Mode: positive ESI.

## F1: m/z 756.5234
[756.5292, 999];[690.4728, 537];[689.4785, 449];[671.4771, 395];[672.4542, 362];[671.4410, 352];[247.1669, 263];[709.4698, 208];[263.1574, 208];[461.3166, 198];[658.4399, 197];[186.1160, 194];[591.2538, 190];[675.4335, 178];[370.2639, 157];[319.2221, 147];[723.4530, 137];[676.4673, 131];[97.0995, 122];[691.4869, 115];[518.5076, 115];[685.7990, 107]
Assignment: Best ion formula, uncertain: C41H74NO11+. A better scan would help confirm this. RT = 186 s.
Fragment ions: 756.5292 C41H74NO11+ precursor; 690.4728 C36H68NO11+ loss of C5H6; 689.4785 C37H69O11+ loss of C4H5N; 676.4673 C35H66NO11+ loss of C6H8; 671.4771 C37H67O10+ loss of C4H7NO; 671.4410 C36H63O11+ loss of C5H11N; 247.1669 C16H23O2+; 97.0995 C7H13+

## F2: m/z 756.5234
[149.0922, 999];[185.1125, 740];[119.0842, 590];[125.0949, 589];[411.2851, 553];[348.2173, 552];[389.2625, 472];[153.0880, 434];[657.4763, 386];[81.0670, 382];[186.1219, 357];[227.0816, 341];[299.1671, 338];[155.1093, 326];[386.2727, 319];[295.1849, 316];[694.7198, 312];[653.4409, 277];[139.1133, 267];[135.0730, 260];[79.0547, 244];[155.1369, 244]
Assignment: Best ion formula, uncertain: C41H74NO11+. A better scan would help confirm this. Much of the strong signal is not assigned to this ion. RT = 186 s

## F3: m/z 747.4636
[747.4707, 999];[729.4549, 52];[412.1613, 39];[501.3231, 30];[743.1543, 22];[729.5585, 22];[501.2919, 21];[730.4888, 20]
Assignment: Composition C40H68NaO11+; not identified further. A better scan would help confirm this. RT = 194 s

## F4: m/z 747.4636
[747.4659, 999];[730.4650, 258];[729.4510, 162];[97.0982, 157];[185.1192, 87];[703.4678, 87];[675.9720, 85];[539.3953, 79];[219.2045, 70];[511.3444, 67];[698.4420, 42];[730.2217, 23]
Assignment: Ion C40H68NaO11+, likely [M+Na]+ of C40H68O11; structure open. A better scan would help confirm this. RT = 194 s.
Fragment ions: 747.4659 C40H68NaO11+ precursor; 729.4510 C40H66NaO10+ loss of H2O; 703.4678 C39H68NaO9+ loss of CO2; 511.3444 C25H51O10+
Possible structures for C40H68O11 [M+Na]+ (probability): Nigericin, COC1CC(CC2CCC(C)C(C(C)C(=O)O)O2)OC2(OC(C)(C3CCC(C)(C4OC(C5OC(O)(CO)C(C)CC5C)CC4C)O3)CC2C)C1C (31%); other (69%)

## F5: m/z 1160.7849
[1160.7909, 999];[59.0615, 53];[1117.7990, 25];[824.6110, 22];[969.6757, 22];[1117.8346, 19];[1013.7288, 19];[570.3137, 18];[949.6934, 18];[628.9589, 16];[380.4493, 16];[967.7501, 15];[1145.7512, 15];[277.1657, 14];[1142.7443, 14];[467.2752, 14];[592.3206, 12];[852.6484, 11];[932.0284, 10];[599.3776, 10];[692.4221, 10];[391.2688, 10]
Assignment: Fragments with one fitting formula: 59.0615 C2H7N2+. RT = 203 s

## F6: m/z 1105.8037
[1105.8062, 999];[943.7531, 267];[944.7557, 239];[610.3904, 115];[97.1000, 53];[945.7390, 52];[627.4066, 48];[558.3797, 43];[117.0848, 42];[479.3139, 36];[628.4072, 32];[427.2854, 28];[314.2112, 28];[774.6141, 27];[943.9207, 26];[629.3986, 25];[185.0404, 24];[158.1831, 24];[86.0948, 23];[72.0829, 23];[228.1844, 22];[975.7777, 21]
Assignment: Neutral losses: C6H10O5 to 943.7531. Fragments with one fitting formula: 97.1000 C7H13+, 86.0948 C5H12N+. RT = 204 s

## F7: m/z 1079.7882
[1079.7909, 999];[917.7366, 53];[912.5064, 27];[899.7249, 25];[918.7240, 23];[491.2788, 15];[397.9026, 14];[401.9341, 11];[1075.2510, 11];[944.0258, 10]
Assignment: Neutral losses: C6H10O5 to 917.7366, C6H12O6 to 899.7249. RT = 210 s

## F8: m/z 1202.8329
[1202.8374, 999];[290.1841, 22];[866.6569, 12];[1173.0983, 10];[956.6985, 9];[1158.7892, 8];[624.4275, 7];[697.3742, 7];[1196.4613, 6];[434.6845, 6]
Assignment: Best ion formula, uncertain: C62H112N11O12+. RT = 217 s.
Fragment ions: 1202.8374 C62H112N11O12+ precursor; 1158.7892 C59H104N11O12+ loss of C3H8

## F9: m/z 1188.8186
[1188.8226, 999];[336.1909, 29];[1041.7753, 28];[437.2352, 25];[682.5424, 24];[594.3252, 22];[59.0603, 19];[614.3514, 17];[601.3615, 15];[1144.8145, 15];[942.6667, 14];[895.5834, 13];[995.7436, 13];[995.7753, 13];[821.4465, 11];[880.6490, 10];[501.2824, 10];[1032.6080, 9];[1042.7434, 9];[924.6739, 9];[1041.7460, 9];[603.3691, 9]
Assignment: Fragments with one fitting formula: 59.0603 C2H7N2+. RT = 218 s

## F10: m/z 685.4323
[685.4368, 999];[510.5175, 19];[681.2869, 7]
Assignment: Composition C42H63NaO4P+; not identified further. Another ion of the same compound would help confirm this. RT = 226 s

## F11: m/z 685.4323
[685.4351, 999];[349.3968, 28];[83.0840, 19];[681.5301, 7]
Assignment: Composition C42H63NaO4P+; not identified further. Another ion of the same compound would help confirm this. RT = 226 s

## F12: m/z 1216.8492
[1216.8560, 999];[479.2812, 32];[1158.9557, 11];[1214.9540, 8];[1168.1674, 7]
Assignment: Best ion formula, uncertain: C63H114N11O12+. RT = 227 s.
Possible structures for C63H113N11O12 [M+H]+ (probability): Alisporivir, CC=CCC(C)C(O)C1C(=O)NC(CC)C(=O)N(C)C(C)C(=O)N(CC)C(C(C)C)C(=O)NC(C(C)C)C(=O)N(C)C(CC(C)C)C(=O)NC(C)C(=O)NC(C)C(=O)N(C)C(CC(C)C)C(=O)N(C)C(CC(C)C)C(=O)N(C)C(C(C)C)C(=O)N1C (37%); other (63%)

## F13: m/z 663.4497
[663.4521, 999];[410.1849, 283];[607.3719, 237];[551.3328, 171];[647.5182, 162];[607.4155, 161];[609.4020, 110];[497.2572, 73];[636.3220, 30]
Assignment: Composition C42H64O4P+; not identified further. A better scan would help confirm this. RT = 230 s

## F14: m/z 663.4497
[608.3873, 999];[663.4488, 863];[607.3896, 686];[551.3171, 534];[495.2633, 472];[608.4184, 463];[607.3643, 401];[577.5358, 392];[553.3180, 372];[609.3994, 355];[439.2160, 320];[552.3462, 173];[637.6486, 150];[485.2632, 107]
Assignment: Composition C42H64O4P+; not identified further. A better scan would help confirm this. Much of the strong signal is not assigned to this ion. RT = 230 s

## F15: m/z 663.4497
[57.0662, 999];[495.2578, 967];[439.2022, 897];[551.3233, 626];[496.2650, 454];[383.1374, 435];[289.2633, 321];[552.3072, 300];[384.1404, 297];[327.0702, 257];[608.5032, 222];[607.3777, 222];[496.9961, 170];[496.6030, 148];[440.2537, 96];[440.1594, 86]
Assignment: Ion C42H64O4P+, likely [M+H]+ of C42H63O4P; structure open. Much of the strong signal is not assigned to this ion. RT = 230 s

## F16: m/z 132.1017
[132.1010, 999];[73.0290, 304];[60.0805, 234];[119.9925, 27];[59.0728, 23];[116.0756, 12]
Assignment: Ion C6H14NO2+, likely [M+H]+ of C6H13NO2; structure open. RT = 241 s.
Fragment ions: 132.1010 C6H14NO2+ precursor; 73.0290 C3H5O2+ loss of C3H9N; 60.0805 C3H10N+ loss of C3H4O2

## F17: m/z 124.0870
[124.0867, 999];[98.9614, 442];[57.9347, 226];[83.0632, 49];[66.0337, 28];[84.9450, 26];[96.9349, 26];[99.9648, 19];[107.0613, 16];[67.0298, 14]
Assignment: Ion C6H10N3+, likely [M+H]+ of C6H9N3; structure open. RT = 243 s

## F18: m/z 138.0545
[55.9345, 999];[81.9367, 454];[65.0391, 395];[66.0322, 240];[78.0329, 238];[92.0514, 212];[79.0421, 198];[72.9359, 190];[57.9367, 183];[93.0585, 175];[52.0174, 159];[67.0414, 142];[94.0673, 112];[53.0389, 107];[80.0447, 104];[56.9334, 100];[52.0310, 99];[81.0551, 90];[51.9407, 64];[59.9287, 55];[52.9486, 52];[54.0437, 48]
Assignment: Composition C7H8NO2+; not identified further. RT = 243 s

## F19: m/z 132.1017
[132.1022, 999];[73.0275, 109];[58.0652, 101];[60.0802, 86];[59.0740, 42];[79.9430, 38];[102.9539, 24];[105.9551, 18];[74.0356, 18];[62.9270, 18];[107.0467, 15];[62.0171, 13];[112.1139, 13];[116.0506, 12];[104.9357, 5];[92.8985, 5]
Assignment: Tentatively Beta-alanine betaine, C[N+](C)(C)CCC(=O)[O-] or a related isomer (C6H13NO2, [M+H]+). RT = 245 s.
Fragment ions: 132.1022 C6H14NO2+ precursor; 73.0275 C3H5O2+ loss of C3H9N; 60.0802 C3H10N+ loss of C3H4O2; 58.0652 C3H8N+ loss of C3H6O2
Possible structures for C6H13NO2 [M+H]+ (probability): Beta-alanine betaine, C[N+](C)(C)CCC(=O)[O-] (42%); other (58%)

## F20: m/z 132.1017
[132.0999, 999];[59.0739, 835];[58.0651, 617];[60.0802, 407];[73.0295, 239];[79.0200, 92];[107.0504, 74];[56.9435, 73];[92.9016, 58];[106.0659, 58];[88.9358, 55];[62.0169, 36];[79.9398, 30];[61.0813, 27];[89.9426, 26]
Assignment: Neutral losses: C3H9N to 73.0295. Formula candidates: C6H14NO2+ (score 0.59, explains 52%). If C6H14NO2+: peaks explained: 73.0295 C3H5O2+, 58.0651 C3H8N+. RT = 245 s

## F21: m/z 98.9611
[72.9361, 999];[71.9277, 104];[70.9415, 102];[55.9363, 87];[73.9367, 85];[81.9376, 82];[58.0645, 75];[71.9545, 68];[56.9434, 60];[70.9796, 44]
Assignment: Reads as inorganic or metal-containing ion. RT = 245 s

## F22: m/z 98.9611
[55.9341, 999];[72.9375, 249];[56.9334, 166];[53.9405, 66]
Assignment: Reads as inorganic or metal-containing ion. RT = 246 s

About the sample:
Source: Antarctic bacteria
Acquired on: Agilent QTOF
Treatment: sodium nitroprusside (SNP)
Dataset: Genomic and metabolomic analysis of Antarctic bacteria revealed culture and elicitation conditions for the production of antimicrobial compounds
